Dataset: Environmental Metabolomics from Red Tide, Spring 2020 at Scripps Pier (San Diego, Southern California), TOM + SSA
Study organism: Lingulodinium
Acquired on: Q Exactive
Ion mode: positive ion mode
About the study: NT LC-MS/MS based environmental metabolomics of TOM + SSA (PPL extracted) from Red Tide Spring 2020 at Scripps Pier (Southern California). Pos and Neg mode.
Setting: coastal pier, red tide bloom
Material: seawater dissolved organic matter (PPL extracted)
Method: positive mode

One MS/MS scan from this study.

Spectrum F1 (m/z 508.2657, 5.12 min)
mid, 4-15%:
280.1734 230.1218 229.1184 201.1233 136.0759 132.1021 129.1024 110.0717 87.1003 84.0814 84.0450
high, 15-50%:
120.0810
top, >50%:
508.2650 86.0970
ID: By mass alone: 136.0759 C8H10NO+, 132.1021 C6H14NO2+, 129.1024 C6H13N2O+, 110.0717 C5H8N3+.
